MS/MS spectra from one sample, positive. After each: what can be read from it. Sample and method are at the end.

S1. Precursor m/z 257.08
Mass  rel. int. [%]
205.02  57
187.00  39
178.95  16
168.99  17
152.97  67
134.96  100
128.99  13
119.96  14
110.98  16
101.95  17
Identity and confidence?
Probably not a sample metabolite as such: calcium adduct ion, CaC6H21N2O4S+. RT 2.6 min.

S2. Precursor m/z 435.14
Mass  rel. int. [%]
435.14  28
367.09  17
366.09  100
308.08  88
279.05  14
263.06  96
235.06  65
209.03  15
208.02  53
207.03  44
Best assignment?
Likely Cn1cc(C2=NC(C)(C(=O)NC(C(=O)O)C3CCCN3)CO2)c2c(O)cc(Cl)cc21 (C20H23ClN4O5, [M+H]+). Likely class: Carboxylic acids and derivatives. RT 2.7 min.
Ranked candidates for C20H23ClN4O5 [M+H]+: Cn1cc(C2=NC(C)(C(=O)NC(C(=O)O)C3CCCN3)CO2)c2c(O)cc(Cl)cc21 81%; not listed 19%

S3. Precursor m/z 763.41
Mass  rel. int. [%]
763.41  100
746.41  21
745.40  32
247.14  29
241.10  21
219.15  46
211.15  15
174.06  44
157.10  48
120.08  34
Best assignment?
Ion C39H55N8O8+, likely [M+H]+ of C39H54N8O8; structure open. RT 2.9 min.
Ranked candidates for C39H54N8O8 [M+H]+: Unguisin G, CC1NC(=O)CCCNC(=O)C(CC(=O)c2ccccc2N)NC(=O)C(C)NC(=O)C(C(C)C)NC(=O)C(Cc2ccccc2)NC(=O)C(C(C)C)NC1=O 38%; not listed 62%

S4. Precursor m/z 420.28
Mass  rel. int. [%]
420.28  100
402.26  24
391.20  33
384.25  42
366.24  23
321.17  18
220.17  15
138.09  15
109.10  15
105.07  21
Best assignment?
Ion C24H38NO5+, likely [M+H]+ of C24H37NO5; structure open. This scan alone may not settle the call. RT 3.0 min.

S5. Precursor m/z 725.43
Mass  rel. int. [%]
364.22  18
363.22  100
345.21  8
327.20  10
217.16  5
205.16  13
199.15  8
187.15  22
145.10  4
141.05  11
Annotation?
Best ion formula, uncertain: C42H61O10+. RT 3.0 min.

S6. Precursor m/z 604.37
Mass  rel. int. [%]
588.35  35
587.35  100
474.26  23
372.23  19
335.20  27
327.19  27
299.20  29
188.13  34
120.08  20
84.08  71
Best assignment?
[M+NH4]+ of C31H46N4O7; probably CCC(C)C1NC(=O)C(Cc2ccccc2)NC(=O)C(CCCCCC(=O)C(O)CO)NC(=O)C2CCCCN2C1=O or a near isomer. RT 3.1 min.
Ranked candidates for C31H46N4O7 [M+NH4]+: CCC(C)C1NC(=O)C(Cc2ccccc2)NC(=O)C(CCCCCC(=O)C(O)CO)NC(=O)C2CCCCN2C1=O 76%; CC(C)CC1NC(=O)C(Cc2ccccc2)NC(=O)C(CCCCCC(=O)C(O)CO)NC(=O)C2CCCCN2C1=O 11%; not listed 13%

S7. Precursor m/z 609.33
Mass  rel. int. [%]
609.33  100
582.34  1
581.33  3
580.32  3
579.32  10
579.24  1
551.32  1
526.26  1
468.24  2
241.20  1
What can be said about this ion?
[M+Na]+ of C31H46N4O7; probably CCC(C)C1NC(=O)C(Cc2ccccc2)NC(=O)C(CCCCCC(=O)C(O)CO)NC(=O)C2CCCCN2C1=O or a near isomer. Another ion of the same compound would help confirm this. RT 3.1 min.

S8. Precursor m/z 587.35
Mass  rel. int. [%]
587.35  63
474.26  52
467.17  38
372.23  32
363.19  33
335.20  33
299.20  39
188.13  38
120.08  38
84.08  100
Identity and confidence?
Tentatively CCC(C)C1NC(=O)C(Cc2ccccc2)NC(=O)C(CCCCCC(=O)C(O)CO)NC(=O)C2CCCCN2C1=O or a related isomer (C31H46N4O7, [M+H]+). Likely class: Carboxylic acids and derivatives. RT 3.1 min.
Ranked candidates for C31H46N4O7 [M+H]+: CCC(C)C1NC(=O)C(Cc2ccccc2)NC(=O)C(CCCCCC(=O)C(O)CO)NC(=O)C2CCCCN2C1=O 59%; CC(C)CC1NC(=O)C(Cc2ccccc2)NC(=O)C(CCCCCC(=O)C(O)CO)NC(=O)C2CCCCN2C1=O 22%; not listed 19%

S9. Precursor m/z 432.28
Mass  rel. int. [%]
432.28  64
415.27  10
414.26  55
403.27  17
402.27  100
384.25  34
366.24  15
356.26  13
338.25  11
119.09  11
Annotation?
Best ion formula, uncertain: C25H38NO5+. This scan alone may not settle the call. RT 3.2 min.

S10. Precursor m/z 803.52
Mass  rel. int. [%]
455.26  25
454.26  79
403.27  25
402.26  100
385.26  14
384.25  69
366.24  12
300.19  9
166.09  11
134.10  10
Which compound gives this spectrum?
Best ion formula, uncertain: C48H71N2O8+. Another ion of the same compound would help confirm this. RT 3.3 min.

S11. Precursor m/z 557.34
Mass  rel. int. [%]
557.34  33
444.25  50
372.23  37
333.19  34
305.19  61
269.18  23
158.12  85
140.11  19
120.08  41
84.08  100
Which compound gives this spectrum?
Best ion formula, uncertain: C30H45N4O6+. RT 3.5 min.

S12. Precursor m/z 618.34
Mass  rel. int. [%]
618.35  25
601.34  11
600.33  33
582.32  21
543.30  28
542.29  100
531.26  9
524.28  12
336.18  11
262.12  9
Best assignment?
Ion C37H48NO7+, likely [M+H]+ of C37H47NO7; structure open. This scan alone may not settle the call. RT 3.6 min.

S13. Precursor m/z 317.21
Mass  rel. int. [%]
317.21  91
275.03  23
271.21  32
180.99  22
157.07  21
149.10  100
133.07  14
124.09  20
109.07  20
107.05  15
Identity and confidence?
Best ion formula, uncertain: C20H29O3+. RT 3.9 min.
Ranked candidates for C20H28O3 [M+H]+: CC(C)C1=CC2=CCC3C(C)(C(=O)O)CCCC3(C)C2CC1=O 7%; 12-Hydroxydehydroabietic Acid, CC(C)c1cc2c(cc1O)C1(C)CCCC(C)(C(=O)O)C1CC2 5%; not listed 88%

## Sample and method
MS platform: Maxis II HD Bruker q-TOF
Sample metadata: run type: standard
Dataset: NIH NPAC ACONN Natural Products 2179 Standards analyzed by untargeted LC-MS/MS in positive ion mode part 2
